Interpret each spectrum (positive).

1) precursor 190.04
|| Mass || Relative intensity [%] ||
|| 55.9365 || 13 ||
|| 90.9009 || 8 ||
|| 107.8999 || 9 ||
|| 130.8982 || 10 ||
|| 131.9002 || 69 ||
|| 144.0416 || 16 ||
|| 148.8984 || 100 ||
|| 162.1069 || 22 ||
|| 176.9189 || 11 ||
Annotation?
Likely inorganic or metal-containing ion. tR 3.5 min.

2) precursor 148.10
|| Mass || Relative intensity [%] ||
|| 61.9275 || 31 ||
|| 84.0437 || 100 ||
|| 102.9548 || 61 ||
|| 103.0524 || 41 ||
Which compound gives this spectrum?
Likely inorganic or metal-containing ion. A better scan would help confirm this. tR 3.5 min.

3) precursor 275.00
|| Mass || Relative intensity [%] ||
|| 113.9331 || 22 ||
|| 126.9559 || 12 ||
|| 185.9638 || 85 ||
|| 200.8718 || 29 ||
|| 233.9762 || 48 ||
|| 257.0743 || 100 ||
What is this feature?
Likely inorganic or metal-containing ion. tR 3.5 min.

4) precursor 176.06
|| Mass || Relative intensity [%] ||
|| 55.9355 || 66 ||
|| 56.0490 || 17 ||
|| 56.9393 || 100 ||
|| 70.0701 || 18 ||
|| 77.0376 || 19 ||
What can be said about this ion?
Likely inorganic or metal-containing ion. A better scan would help confirm this. tR 3.5 min.

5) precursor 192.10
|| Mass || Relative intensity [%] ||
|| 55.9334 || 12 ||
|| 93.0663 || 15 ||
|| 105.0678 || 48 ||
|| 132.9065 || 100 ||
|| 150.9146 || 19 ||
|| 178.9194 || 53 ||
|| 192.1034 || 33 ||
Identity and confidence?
Likely inorganic or metal-containing ion. tR 3.5 min.

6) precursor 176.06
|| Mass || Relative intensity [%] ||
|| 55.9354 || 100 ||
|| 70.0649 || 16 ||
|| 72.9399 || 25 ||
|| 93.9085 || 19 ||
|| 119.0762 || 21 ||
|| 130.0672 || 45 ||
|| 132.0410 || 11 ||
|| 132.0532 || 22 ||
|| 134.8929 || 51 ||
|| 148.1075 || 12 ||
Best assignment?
Likely inorganic or metal-containing ion. A better scan would help confirm this. tR 3.5 min.

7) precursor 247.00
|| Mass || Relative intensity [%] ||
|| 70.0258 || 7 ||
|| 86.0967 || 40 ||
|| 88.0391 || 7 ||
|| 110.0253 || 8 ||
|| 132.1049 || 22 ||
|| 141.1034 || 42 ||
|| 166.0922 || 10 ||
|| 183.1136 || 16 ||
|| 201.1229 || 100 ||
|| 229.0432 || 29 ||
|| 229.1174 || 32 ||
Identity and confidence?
Likely inorganic or metal-containing ion. A better scan would help confirm this. tR 3.5 min.

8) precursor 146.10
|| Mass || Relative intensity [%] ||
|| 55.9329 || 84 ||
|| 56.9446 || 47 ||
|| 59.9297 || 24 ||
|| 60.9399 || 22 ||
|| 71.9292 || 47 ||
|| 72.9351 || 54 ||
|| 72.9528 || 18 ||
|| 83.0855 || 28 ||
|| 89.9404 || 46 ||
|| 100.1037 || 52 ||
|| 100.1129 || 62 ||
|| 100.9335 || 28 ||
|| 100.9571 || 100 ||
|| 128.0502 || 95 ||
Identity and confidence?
Likely inorganic or metal-containing ion. A better scan would help confirm this. tR 3.6 min.

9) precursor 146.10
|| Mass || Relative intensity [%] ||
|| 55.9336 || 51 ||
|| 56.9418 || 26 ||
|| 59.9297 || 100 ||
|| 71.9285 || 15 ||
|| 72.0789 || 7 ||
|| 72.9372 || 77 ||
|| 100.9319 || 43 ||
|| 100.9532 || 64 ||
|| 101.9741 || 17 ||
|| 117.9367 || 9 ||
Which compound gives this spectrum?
Likely inorganic or metal-containing ion. tR 3.5 min.

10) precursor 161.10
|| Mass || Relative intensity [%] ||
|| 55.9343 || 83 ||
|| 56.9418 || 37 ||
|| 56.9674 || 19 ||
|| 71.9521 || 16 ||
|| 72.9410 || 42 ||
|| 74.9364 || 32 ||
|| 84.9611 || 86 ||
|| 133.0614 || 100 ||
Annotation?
Likely inorganic or metal-containing ion. A better scan would help confirm this. tR 3.5 min.

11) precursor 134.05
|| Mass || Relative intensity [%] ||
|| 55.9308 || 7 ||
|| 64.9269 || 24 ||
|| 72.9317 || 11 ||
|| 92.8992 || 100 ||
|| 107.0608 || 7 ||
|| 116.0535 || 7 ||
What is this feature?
Likely inorganic or metal-containing ion. tR 3.6 min.

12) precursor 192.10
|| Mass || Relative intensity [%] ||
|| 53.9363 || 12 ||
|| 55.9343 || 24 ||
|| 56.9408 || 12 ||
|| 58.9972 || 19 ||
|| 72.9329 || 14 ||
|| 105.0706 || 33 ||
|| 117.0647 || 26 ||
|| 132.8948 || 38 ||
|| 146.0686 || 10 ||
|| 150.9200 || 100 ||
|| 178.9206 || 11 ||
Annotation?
Likely inorganic or metal-containing ion. A better scan would help confirm this. The spectrum may be mixed. tR 3.6 min.

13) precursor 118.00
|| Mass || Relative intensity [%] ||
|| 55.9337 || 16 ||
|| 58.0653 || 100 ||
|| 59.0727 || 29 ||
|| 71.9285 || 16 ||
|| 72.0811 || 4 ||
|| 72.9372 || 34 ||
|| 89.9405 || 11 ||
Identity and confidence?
Likely inorganic or metal-containing ion. tR 3.5 min.

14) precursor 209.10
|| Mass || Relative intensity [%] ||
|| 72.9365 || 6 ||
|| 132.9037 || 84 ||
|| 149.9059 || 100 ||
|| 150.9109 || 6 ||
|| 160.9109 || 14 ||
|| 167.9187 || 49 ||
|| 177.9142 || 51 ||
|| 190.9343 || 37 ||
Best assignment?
Likely inorganic or metal-containing ion. tR 3.5 min.

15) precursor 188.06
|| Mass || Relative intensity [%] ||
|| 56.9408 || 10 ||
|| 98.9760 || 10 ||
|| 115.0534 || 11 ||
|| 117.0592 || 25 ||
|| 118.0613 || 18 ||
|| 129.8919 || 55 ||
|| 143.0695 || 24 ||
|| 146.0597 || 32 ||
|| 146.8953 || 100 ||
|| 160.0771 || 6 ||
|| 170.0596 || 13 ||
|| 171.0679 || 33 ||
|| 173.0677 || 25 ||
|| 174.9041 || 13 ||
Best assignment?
Likely inorganic or metal-containing ion. A better scan would help confirm this. tR 3.5 min.

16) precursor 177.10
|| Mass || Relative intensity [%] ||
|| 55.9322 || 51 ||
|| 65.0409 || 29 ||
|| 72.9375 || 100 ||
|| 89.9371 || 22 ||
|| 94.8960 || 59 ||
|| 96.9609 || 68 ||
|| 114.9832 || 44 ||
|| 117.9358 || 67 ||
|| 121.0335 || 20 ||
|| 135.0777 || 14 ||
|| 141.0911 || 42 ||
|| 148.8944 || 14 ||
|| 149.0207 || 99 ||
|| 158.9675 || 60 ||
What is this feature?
Likely inorganic or metal-containing ion. A better scan would help confirm this. tR 3.6 min.

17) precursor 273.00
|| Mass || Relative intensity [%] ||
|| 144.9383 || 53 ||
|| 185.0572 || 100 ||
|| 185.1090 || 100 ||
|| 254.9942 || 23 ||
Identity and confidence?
Likely inorganic or metal-containing ion. A better scan would help confirm this. tR 3.5 min.

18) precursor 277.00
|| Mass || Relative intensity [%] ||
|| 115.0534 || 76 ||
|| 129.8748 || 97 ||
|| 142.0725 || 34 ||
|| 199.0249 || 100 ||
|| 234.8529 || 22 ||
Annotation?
Likely inorganic or metal-containing ion. A better scan would help confirm this. tR 3.5 min.

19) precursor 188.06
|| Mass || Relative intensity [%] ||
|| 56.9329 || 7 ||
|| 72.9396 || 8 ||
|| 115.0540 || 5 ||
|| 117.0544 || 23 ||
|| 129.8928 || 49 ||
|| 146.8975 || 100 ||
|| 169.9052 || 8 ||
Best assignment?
Likely inorganic or metal-containing ion. tR 3.5 min.

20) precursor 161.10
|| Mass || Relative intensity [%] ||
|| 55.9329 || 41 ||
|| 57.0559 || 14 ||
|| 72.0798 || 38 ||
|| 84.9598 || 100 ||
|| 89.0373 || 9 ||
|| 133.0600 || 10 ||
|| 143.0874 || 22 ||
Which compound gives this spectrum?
Likely inorganic or metal-containing ion. A better scan would help confirm this. tR 3.6 min.

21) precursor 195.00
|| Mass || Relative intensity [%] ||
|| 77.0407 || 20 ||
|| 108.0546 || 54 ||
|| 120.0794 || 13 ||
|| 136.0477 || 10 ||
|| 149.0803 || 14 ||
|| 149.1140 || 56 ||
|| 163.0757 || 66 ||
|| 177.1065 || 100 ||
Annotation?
Likely inorganic or metal-containing ion. A better scan would help confirm this. tR 3.5 min.

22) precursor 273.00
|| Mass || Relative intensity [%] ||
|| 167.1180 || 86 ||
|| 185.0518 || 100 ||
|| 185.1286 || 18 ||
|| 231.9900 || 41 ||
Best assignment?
Likely inorganic or metal-containing ion. A better scan would help confirm this. tR 3.5 min.

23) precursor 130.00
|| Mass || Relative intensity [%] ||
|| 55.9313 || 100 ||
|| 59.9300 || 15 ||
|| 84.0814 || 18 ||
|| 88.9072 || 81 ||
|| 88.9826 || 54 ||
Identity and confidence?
Likely inorganic or metal-containing ion. A better scan would help confirm this. tR 3.5 min.

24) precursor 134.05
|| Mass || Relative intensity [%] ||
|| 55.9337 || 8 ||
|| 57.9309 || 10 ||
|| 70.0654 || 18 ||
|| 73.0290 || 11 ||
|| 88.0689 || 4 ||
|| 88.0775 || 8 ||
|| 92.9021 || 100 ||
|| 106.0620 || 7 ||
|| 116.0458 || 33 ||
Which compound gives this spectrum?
Likely inorganic or metal-containing ion. tR 3.5 min.

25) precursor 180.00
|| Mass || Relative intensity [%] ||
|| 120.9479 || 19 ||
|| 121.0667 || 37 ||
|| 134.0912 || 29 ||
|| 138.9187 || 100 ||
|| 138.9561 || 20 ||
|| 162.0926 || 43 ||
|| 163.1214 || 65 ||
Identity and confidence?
Likely inorganic or metal-containing ion. A better scan would help confirm this. tR 3.5 min.

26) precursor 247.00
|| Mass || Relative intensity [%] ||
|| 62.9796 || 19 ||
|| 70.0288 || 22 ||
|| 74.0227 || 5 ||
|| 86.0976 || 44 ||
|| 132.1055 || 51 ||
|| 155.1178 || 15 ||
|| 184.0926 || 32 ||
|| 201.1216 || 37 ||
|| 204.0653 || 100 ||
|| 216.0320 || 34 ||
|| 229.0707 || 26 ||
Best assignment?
Likely inorganic or metal-containing ion. A better scan would help confirm this. The spectrum may be mixed. tR 3.5 min.

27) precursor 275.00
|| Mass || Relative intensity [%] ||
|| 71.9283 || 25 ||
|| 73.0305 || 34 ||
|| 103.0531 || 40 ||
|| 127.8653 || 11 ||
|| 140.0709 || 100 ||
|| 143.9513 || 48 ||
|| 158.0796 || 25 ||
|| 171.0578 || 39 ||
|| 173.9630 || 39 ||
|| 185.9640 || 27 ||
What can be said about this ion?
Likely inorganic or metal-containing ion. A better scan would help confirm this. tR 3.5 min.

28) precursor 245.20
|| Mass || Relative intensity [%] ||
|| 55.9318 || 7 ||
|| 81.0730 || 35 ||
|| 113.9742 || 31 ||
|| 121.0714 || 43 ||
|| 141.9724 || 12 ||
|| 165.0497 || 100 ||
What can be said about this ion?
Likely inorganic or metal-containing ion. A better scan would help confirm this. tR 3.5 min.

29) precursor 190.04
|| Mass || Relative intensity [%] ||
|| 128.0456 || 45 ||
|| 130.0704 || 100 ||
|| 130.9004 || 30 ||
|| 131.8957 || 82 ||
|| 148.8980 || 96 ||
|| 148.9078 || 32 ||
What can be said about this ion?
Likely inorganic or metal-containing ion. A better scan would help confirm this. tR 3.5 min.

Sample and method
Organism or sample type: Mus musculus
Mass spectrometer: ABI Sciex 5600 TripleTOF
Preparation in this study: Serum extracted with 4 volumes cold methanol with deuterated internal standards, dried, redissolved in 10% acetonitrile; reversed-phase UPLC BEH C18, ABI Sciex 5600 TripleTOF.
Sample metadata: material: serum; genotype: Ahr knockout (Ahr-/-); treatment: none (chow diet); chromatography: Reversed phase; ACQUITY UPLC BEH C18 (100 x 2.1mm,1.7um)
Project: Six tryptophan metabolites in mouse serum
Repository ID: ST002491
